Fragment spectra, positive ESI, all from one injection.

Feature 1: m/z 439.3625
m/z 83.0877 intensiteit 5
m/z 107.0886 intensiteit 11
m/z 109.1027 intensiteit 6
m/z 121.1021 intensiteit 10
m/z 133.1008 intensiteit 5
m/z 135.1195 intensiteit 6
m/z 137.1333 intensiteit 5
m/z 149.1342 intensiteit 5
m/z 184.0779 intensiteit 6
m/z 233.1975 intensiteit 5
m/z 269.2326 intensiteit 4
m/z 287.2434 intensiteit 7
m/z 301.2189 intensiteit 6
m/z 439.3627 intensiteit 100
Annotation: The ion is C30H47O2+. This scan alone may not settle the call. RT 9.1 min.

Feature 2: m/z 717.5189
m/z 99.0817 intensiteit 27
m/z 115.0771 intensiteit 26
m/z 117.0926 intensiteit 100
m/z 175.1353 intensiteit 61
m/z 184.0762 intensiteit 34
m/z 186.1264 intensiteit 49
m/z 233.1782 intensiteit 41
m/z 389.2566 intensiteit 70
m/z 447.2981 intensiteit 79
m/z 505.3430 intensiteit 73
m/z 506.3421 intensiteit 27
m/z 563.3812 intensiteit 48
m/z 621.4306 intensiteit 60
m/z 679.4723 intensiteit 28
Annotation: By mass alone: 117.0926 C6H13O2+, 115.0771 C6H11O2+. No formula scored well. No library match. RT 9.2 min.

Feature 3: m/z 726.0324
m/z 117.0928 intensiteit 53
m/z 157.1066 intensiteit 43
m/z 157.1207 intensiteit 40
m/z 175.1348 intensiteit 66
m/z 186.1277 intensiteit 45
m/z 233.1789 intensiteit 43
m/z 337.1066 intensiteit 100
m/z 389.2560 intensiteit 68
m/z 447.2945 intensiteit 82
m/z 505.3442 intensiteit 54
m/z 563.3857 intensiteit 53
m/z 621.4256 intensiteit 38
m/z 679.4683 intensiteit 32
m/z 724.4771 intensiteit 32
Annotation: By mass alone: 117.0928 C6H13O2+. No formula scored well. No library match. RT 9.2 min.

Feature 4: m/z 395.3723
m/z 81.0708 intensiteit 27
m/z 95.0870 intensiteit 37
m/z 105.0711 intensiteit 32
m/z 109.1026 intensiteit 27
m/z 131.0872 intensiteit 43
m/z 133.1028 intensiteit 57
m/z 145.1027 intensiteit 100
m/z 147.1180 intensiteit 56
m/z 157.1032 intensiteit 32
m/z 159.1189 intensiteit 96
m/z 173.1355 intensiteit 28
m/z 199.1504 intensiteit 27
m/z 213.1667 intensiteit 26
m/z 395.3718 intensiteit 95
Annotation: Ion formula probably C29H47+. Class: Steroids and steroid derivatives. This scan alone may not settle the call. RT 9.3 min.
Peaks: 395.3718 C29H47+ precursor; 199.1504 C15H19+; 147.1180 C11H15+; 145.1027 C11H13+; 133.1028 C10H13+; 131.0872 C10H11+; 109.1026 C8H13+; 105.0711 C8H9+; 95.0870 C7H11+; 81.0708 C6H9+
Possible structures (probability): Ikshusterol, CCC(CCC(C)C1CCC2C3C(O)C=C4CC(O)CCC4(C)C3CCC12C)C(C)C as [M+H-2H2O]+: 15%; Stigmast-4-ene-3,6-diol, CCC(CCC(C)C1CCC2C3CC(O)C4=CC(O)CCC4(C)C3CCC12C)C(C)C as [M+H-2H2O]+: 4%; CCC(CCC(C)C1CCC2C3C=CC4=CC=CCC4(C)C3CCC12C)C(C)C as [M+H]+: 3%; not listed: 78%

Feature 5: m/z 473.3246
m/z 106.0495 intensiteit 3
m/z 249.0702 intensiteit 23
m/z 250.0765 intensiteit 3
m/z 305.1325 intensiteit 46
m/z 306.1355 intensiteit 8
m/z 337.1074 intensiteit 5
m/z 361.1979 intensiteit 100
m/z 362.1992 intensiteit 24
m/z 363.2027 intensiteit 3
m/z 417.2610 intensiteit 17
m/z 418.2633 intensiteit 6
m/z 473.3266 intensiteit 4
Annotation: Ion C29H46O3P+, likely [M+H]+ of C29H45O3P; structure open. Much of the strong signal is not assigned to this ion. RT 9.3 min.

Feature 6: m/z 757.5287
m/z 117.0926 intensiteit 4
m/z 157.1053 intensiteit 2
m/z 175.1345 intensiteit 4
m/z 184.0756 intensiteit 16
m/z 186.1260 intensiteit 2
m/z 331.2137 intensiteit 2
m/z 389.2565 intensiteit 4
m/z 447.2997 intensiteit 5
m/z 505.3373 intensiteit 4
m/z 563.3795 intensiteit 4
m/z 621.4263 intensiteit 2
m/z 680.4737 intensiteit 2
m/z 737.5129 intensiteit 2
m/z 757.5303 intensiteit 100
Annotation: Ion formula probably C42H75N2NaO6P+. Another ion of the same compound would help confirm this. RT 9.4 min.
Peaks: 757.5303 C42H75N2NaO6P+ precursor; 186.1260 C11H17NNa+; 117.0926 C6H13O2+

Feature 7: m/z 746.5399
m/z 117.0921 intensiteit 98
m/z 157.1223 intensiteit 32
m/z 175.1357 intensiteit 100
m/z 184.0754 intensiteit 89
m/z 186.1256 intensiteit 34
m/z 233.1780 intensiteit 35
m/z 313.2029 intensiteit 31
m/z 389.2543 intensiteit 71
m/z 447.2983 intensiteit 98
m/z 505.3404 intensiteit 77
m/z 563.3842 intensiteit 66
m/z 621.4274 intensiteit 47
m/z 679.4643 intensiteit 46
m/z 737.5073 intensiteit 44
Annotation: Tentative formulas, best first: C40H76NO11+ 0.24. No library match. RT 9.4 min.

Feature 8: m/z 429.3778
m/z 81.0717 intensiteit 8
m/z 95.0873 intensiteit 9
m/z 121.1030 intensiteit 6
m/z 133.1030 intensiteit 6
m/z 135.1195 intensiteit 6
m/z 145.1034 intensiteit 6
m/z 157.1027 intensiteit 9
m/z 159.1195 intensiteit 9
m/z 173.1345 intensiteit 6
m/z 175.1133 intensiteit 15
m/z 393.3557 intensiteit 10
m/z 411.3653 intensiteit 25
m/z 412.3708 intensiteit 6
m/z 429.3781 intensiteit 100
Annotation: Tentatively CCC(CCC(C)C1CCC2C3C(=O)C=C4CC(O)CCC4(C)C3CCC12C)C(C)C or a related isomer (C29H48O2, [M+H]+). Class: Steroids and steroid derivatives. RT 9.4 min.
Peaks: 429.3781 C29H49O2+ precursor; 411.3653 C29H47O+ loss of H2O; 393.3557 C29H45+ loss of 2 H2O; 175.1133 C12H15O+; 173.1345 C13H17+; 157.1027 C12H13+; 133.1030 C10H13+; 121.1030 C9H13+; 95.0873 C7H11+; 81.0717 C6H9+
Possible structures for C29H48O2 [M+H]+ (probability): CCC(CCC(C)C1CCC2C3C(=O)C=C4CC(O)CCC4(C)C3CCC12C)C(C)C: 24%; 6alpha-hydroxystigmast-4-en-3-one, CCC(CCC(C)C1CCC2C3CC(O)C4=CC(=O)CCC4(C)C3CCC12C)C(C)C: 10%; CCC(CCC(C)C1CCC2C3C(C=O)=C4CC(O)CCC4(C)C3CCC12C)C(C)C: 5%; not listed: 61%

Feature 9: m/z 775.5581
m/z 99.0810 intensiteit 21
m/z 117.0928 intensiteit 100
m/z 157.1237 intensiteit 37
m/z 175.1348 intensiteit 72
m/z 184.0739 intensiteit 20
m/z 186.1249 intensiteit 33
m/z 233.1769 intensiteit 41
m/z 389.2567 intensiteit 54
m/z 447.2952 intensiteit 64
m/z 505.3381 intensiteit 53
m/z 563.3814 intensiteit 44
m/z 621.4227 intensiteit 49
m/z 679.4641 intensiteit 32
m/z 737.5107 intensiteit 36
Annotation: By mass alone: 117.0928 C6H13O2+. No formula scored well. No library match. RT 9.6 min.

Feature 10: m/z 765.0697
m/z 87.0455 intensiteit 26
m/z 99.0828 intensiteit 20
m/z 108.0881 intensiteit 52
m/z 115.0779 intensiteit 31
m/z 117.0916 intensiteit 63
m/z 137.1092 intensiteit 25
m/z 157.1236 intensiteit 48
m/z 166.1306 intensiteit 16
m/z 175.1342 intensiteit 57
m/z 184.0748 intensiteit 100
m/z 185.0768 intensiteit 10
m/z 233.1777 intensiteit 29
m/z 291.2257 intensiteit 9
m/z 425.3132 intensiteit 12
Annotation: By mass alone: 137.1092 C8H13N2+, 87.0455 C4H7O2+. No formula scored well. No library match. RT 9.6 min.

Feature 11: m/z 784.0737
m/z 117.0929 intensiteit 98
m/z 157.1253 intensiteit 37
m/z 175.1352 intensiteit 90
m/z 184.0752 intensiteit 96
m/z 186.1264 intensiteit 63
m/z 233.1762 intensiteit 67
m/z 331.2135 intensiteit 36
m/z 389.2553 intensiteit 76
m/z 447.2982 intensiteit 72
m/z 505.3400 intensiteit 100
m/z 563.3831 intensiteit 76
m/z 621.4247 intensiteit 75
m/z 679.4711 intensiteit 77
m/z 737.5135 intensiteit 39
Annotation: By mass alone: 117.0929 C6H13O2+. No formula scored well. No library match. RT 9.6 min.

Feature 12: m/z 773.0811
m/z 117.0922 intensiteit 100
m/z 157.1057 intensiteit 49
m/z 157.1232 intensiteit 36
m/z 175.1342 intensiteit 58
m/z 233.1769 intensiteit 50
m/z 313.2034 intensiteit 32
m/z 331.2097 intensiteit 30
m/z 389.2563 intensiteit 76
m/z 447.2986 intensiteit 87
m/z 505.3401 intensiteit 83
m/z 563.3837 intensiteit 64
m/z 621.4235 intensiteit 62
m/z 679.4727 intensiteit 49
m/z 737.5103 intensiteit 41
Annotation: No formula scored well. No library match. RT 9.6 min.

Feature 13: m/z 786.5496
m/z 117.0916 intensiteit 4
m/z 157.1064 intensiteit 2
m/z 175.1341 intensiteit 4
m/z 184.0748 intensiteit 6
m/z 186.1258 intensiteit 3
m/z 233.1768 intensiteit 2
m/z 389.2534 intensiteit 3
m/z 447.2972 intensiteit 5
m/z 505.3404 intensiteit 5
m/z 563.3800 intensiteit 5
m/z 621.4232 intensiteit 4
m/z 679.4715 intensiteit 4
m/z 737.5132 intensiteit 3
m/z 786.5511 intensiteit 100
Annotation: Ion formula probably C44H78NNaO7P+. Another ion of the same compound would help confirm this. RT 9.6 min.
Peaks: 786.5511 C44H78NNaO7P+ precursor; 233.1768 C12H25O4+; 186.1258 C11H17NNa+; 175.1341 C9H19O3+; 117.0916 C6H13O2+

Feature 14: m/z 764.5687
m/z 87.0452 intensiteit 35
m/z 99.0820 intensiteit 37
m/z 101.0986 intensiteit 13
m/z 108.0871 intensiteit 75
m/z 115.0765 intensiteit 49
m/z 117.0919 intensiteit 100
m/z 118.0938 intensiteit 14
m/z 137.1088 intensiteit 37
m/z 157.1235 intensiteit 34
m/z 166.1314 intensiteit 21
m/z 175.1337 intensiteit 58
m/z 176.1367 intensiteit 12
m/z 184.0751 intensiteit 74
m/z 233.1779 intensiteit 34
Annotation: Tentatively the lipid PC O-36:6 (C44H78NO7P, [M+H]+). This scan alone may not settle the call. RT 9.6 min.
Peaks: 175.1337 C9H19O3+; 157.1235 C9H17O2+; 117.0919 C6H13O2+; 115.0765 C6H11O2+; 99.0820 C6H11O+; 87.0452 C4H7O2+

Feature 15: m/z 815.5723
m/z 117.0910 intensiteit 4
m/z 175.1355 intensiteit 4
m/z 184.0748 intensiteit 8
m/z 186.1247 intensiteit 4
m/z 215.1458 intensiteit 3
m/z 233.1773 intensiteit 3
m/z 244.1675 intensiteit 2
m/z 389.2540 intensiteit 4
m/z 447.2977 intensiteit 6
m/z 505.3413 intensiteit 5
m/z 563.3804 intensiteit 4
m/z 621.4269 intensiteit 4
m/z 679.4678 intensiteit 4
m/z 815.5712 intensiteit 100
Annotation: No formula scored well. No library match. RT 9.8 min.

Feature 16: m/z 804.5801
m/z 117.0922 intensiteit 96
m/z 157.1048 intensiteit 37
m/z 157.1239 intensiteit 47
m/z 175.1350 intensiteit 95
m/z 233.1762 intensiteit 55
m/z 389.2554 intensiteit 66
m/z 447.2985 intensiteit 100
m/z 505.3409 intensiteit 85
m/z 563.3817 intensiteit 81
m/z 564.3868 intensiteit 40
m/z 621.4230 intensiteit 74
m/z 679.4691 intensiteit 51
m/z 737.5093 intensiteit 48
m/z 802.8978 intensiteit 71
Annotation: By mass alone: 157.1239 C9H17O2+. No formula scored well. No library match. RT 9.8 min.

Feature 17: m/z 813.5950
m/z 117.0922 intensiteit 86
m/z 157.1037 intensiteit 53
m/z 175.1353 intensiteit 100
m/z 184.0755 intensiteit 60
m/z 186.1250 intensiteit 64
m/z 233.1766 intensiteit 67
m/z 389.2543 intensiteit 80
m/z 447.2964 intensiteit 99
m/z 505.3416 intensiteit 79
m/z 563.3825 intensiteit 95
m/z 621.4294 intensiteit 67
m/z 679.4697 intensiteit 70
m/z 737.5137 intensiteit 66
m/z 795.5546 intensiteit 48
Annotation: No formula scored well. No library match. RT 9.8 min.

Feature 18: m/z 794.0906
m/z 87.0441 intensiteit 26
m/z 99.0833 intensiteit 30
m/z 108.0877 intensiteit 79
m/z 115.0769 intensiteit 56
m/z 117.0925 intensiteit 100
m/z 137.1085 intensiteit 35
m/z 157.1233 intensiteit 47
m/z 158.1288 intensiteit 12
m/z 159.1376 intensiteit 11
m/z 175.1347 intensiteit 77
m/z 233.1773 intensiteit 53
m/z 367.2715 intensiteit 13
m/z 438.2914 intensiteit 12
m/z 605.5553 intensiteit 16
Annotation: By mass alone: 137.1085 C8H13N2+, 117.0925 C6H13O2+, 115.0769 C6H11O2+, 87.0441 C4H7O2+. No formula scored well. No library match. RT 9.8 min.

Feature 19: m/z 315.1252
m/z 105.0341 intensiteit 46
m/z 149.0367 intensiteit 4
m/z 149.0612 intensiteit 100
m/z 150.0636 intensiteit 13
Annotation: Likely Diethylene glycol dibenzoate, O=C(OCCOCCOC(=O)c1ccccc1)c1ccccc1 or a close isomer (C18H18O5, [M+H]+). RT 10.0 min.
Peaks: 149.0612 C9H9O2+; 105.0341 C7H5O+
Possible structures for C18H18O5 [M+H]+ (probability): Diethylene glycol dibenzoate, O=C(OCCOCCOC(=O)c1ccccc1)c1ccccc1: 45%; not listed: 55%

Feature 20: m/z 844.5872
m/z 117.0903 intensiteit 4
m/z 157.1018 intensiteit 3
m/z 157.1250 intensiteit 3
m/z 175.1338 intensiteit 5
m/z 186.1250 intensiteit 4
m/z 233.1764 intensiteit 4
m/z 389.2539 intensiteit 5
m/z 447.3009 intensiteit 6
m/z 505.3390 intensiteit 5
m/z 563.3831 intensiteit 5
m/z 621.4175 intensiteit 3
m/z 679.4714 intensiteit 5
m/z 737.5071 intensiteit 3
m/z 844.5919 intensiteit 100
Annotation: By mass alone: 157.1018 C12H13+. No formula scored well. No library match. RT 10.1 min.

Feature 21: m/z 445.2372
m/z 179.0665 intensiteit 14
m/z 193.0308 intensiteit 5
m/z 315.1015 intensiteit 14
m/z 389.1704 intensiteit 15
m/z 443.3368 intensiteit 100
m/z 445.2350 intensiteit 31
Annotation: Ion formula probably C20H39NaO7P+. This scan alone may not settle the call. Much of the strong signal is not assigned to this ion. RT 10.1 min.

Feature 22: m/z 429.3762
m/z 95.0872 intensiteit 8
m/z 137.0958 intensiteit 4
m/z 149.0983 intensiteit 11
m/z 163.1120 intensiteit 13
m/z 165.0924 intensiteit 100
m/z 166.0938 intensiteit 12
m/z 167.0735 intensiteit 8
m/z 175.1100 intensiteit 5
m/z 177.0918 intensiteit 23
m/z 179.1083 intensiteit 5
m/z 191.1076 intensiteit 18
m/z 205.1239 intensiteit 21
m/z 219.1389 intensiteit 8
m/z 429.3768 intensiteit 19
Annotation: The ion is C29H49O2+. Class: Prenol lipids. This scan alone may not settle the call. RT 10.2 min.
Peaks: 429.3768 C29H49O2+ precursor; 219.1389 C14H19O2+; 205.1239 C13H17O2+; 191.1076 C12H15O2+; 179.1083 C11H15O2+; 177.0918 C11H13O2+; 165.0924 C10H13O2+; 163.1120 C11H15O+; 137.0958 C9H13O+; 95.0872 C7H11+
Possible structures for C29H48O2 [M+H]+ (probability): C=C(C)CCCC(C)CCCC(C)CCCC1(C)CCc2c(C)c(O)c(C)c(C)c2O1: 30%; C=C(C)C(CCC(C)CCCC(C)C)CCC1(C)CCc2c(C)c(O)c(C)c(C)c2O1: 3%; not listed: 67%

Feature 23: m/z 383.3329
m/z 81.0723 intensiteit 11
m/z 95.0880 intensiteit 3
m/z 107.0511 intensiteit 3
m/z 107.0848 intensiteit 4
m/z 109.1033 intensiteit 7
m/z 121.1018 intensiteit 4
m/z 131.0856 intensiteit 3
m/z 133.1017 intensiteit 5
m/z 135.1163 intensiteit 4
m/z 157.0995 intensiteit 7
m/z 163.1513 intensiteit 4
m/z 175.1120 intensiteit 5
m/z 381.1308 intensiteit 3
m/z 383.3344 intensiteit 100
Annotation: Ion C27H43O+, likely [M+H]+ of C27H42O; structure open. RT 10.2 min.

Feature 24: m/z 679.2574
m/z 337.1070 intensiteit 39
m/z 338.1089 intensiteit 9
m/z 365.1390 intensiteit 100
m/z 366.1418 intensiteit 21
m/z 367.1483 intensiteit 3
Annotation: Tentative formulas, best first: C31H44NaO15+ 0.08. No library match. RT 10.2 min.

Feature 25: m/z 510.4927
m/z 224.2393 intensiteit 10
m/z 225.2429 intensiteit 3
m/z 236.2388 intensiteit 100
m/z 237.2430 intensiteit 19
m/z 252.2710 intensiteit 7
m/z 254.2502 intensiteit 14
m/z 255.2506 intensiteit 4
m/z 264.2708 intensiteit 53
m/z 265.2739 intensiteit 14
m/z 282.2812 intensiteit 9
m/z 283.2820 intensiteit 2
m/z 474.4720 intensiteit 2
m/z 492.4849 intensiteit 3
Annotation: Tentatively the lipid Cer 32:1;O2 (C32H63NO3, [M+H]+). RT 10.3 min.
Peaks: 282.2812 C18H36NO+; 264.2708 C18H34N+; 254.2502 C16H32NO+; 252.2710 C17H34N+; 236.2388 C16H30N+; 224.2393 C15H30N+

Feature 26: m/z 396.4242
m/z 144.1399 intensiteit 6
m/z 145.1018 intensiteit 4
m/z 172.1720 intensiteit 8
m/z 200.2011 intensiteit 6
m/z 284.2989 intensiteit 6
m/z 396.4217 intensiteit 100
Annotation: The ion is C26H54NO+. This scan alone may not settle the call. RT 10.3 min.

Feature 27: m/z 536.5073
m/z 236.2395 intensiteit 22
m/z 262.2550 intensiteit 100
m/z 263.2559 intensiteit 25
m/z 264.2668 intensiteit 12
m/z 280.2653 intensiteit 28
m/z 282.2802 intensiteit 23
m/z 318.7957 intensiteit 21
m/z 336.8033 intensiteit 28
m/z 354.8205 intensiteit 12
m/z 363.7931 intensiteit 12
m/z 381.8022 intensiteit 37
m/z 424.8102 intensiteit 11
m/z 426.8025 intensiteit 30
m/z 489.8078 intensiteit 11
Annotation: Ion C34H66NO3+, likely [M+H]+ of C34H65NO3; structure open. Much of the strong signal is not assigned to this ion. RT 10.4 min.

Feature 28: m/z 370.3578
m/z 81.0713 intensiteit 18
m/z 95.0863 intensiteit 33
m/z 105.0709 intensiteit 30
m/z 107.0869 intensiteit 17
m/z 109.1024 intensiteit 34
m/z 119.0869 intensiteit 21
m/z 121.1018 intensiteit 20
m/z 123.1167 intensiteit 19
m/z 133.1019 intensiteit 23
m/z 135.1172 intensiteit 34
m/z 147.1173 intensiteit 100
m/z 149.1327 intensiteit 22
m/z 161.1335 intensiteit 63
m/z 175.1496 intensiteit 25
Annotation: Ion formula probably C27H45+. What was isolated is the M+1 isotope of that ion. RT 10.5 min.

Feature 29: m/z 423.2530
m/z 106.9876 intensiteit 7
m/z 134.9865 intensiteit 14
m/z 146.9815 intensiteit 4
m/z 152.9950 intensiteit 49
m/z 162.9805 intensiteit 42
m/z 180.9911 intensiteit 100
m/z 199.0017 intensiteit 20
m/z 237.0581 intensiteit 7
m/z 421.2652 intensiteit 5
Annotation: Ion C20H40O7P+, likely [M+H]+ of C20H39O7P; structure open. This scan alone may not settle the call. RT 10.5 min.
Peaks: 180.9911 C4H6O6P+; 162.9805 C4H4O5P+; 152.9950 C3H6O5P+
Possible structures for C20H39O7P [M+H]+ (probability): dibutyl 2-dibutoxyphosphorylbutanedioate, CCCCOC(=O)CC(C(=O)OCCCC)P(=O)(OCCCC)OCCCC: 26%; (1,4-dioctoxy-1,4-dioxobutan-2-yl)phosphonic acid, CCCCCCCCOC(=O)CC(C(=O)OCCCCCCCC)P(=O)(O)O: 10%; not listed: 64%

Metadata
Organism: Homo sapiens
Acquired on: maXis
Preparation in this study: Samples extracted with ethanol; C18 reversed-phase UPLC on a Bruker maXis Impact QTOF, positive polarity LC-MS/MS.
Method: C18 RP-UPLC maXis Impact positive mode
Clinical group: healthy late preterm infant
Material: feces
